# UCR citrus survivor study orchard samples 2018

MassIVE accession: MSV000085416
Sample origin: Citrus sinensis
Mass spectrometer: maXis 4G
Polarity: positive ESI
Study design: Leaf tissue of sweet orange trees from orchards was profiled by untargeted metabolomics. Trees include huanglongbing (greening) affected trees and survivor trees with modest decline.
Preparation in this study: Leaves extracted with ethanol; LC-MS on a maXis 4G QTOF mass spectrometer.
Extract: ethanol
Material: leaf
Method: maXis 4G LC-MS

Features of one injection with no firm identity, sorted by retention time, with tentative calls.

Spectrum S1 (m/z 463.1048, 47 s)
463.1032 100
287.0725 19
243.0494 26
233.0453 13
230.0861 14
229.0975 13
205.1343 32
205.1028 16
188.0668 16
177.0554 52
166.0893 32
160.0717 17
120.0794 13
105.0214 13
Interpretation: Neutral losses: C6H8O6 to 287.0725.

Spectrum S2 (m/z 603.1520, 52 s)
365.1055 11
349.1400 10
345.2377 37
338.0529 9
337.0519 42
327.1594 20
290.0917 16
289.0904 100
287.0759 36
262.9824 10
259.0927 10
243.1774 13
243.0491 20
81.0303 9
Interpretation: Tentative composition C23H32NaO17+. Estimated probability 0.51.
Fragment ions: 365.1055: C12H22NaO11+; 337.0519: C13H14NaO9+; 327.1594: C20H23O4+; 289.0904: C10H18NaO8+; 287.0759: C12H15O8+; 243.0491: C10H11O7+; 81.0303: C3H6NaO+

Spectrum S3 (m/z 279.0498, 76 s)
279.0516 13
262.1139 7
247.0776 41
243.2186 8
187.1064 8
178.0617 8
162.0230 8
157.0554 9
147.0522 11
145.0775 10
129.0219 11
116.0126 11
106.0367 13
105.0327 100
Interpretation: Tentative composition C13H11O7+. Estimated probability 0.57.
Fragment ions: 279.0516: precursor; 105.0327: C7H5O+

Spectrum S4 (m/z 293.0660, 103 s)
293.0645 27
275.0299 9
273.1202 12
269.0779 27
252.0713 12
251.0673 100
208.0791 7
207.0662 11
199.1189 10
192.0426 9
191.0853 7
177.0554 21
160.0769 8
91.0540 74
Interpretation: Neutral losses: C3H2O3 to 207.0662. Small ions: 91.0540 C7H7+.

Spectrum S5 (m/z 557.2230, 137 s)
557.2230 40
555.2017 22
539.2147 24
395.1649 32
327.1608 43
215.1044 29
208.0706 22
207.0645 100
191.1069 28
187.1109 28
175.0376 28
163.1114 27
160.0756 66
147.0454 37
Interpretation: Small ions: 163.1114 C11H15O+.

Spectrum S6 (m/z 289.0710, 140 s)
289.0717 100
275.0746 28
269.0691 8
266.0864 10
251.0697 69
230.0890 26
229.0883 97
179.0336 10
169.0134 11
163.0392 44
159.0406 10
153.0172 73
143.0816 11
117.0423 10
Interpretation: Ion formula C15H13O6+; adduct and structure open.

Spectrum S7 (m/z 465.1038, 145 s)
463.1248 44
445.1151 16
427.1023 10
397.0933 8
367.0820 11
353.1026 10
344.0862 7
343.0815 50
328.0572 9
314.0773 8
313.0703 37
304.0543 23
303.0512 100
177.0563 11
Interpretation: Ion formula C21H21O12+; adduct and structure open.

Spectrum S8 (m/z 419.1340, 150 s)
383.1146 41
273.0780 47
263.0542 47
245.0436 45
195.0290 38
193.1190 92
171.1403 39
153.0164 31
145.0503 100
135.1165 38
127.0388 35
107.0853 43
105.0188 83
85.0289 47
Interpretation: Tentative composition C21H23O9+.

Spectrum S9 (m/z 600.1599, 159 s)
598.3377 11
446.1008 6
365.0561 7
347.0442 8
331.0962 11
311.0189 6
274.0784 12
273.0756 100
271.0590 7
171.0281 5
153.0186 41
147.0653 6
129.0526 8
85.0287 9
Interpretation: Small ions: 147.0653 C6H11O4+, 85.0287 C4H5O2+.

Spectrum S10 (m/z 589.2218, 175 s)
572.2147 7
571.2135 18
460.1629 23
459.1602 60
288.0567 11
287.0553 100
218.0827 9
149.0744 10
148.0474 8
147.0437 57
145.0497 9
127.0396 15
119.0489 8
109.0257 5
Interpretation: Small ions: 145.0497 C6H9O4+, 127.0396 C6H7O3+.

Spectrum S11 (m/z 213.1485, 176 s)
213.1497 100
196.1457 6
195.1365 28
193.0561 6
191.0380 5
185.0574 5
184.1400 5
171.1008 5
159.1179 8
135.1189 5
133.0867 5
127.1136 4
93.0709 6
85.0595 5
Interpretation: Tentative composition C12H21O3+.

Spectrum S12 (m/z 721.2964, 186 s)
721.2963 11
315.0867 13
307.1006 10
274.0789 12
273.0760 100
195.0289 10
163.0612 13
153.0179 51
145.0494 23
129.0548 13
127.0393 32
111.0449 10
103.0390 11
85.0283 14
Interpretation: Small ions: 145.0494 C6H9O4+, 129.0548 C6H9O3+, 127.0393 C6H7O3+, 103.0390 C4H7O3+, 85.0283 C4H5O2+.

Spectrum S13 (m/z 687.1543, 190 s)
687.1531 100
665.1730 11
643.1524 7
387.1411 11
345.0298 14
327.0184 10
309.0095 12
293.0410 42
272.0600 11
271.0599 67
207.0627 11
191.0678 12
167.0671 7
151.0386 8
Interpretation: Tentative composition C30H32NaO17+. Estimated probability 0.57.
Fragment ions: 687.1531: precursor; 387.1411: C19H24NaO7+; 327.0184: C9H11O13+; 309.0095: C9H9O12+; 293.0410: C15H10NaO5+; 271.0599: C15H11O5+; 207.0627: C9H12NaO4+; 191.0678: C9H12NaO3+; 167.0671: C7H12NaO3+; 151.0386: C8H7O3+

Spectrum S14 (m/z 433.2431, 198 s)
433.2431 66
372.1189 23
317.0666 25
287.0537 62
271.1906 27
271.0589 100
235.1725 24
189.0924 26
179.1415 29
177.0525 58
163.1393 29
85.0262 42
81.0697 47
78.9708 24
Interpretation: Tentative composition C21H37O9+. Another ion of the same compound would help confirm this. Some main peaks are unassigned, so the spectrum may be mixed.

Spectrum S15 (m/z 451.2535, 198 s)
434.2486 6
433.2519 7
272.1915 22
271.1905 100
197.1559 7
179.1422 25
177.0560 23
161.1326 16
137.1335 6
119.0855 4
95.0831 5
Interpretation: Ion C21H39O10+, likely [M+H]+ of C21H38O10; structure open. Estimated probability 0.82.
Fragment ions: 271.1905: C15H27O4+; 179.1422: C12H19O+; 161.1326: C12H17+; 119.0855: C9H11+
Ranked candidates for C21H38O10 [M+H]+: 0.32 Atractyloside B, CC(C)(OC1OC(CO)C(O)C(O)C1O)C1CCC(O)(CO)C2CC(O)C(C)(O)C2C1; 0.68 not listed

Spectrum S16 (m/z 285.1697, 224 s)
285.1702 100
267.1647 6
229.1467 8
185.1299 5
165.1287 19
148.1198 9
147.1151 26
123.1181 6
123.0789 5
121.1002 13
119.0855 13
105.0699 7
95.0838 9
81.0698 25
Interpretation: Ion formula C15H25O5+; adduct and structure open.

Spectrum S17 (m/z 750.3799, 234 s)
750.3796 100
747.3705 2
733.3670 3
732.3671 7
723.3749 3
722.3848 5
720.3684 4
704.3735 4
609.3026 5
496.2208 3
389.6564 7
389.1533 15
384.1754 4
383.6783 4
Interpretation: Tentative composition C36H53N7NaO9+. Estimated probability 0.64.
Fragment ions: 750.3796: precursor; 732.3671: C36H51N7NaO8+; 722.3848: C35H53N7NaO8+; 720.3684: C35H51N7NaO8+; 704.3735: C35H51N7NaO7+

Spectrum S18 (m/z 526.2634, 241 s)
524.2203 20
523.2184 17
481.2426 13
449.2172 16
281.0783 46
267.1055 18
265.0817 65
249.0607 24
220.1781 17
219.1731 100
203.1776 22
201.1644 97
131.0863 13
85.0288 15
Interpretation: Neutral losses: CH3NO to 481.2426. Small ions: 85.0288 C4H5O2+.

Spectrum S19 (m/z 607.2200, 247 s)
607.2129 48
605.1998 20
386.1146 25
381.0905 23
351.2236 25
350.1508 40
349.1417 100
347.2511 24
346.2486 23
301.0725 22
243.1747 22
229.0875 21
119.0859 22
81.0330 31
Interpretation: Small ions: 119.0859 C9H11+.

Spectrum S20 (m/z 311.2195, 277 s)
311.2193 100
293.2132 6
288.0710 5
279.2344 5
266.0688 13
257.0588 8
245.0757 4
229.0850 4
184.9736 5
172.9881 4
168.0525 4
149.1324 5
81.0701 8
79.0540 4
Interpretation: Small ions: 81.0701 C6H9+, 79.0540 C6H7+.

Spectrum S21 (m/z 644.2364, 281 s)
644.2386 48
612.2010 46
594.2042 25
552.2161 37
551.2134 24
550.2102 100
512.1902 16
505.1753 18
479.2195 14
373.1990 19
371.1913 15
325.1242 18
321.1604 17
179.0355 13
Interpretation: Unknown.

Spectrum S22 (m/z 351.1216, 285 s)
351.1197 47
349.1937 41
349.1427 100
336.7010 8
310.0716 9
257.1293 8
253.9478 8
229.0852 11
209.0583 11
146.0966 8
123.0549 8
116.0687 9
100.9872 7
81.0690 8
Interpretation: Small ions: 146.0966 C10H12N+.

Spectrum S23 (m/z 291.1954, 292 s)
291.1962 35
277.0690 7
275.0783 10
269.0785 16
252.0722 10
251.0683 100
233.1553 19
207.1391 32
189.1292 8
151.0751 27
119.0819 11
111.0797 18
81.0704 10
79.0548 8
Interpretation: Tentative composition C18H27O3+.

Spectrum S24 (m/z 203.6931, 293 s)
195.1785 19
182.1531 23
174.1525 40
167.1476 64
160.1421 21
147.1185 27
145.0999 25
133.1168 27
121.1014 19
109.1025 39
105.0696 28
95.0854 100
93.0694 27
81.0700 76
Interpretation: Unassigned.

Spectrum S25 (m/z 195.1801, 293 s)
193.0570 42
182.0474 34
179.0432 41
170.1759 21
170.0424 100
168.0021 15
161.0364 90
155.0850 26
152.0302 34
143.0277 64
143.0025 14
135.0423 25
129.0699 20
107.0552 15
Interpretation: No confident match or formula.

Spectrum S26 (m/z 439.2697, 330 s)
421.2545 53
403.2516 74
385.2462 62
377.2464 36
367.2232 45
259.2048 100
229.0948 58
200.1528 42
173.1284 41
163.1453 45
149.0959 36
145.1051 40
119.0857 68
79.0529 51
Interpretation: Neutral losses: C6H12O6 to 259.2048. Small ions: 173.1284 C8H17N2O2+, 149.0959 C10H13O+, 119.0857 C9H11+.

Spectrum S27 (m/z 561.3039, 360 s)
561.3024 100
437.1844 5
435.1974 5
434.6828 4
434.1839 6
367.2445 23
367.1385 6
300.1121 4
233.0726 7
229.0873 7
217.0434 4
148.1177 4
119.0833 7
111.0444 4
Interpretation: Small ions: 111.0444 C6H7O2+.

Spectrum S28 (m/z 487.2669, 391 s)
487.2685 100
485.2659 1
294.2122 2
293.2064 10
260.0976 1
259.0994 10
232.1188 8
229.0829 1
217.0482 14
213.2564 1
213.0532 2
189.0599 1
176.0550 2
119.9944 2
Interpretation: Ion formula C26H40NaO7+; adduct and structure open. Another ion of the same compound would help confirm this.

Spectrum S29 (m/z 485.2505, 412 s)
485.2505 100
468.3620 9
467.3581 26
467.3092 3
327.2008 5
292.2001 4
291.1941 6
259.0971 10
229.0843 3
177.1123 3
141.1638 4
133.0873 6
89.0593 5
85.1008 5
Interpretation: Tentative composition C26H38NaO7+.
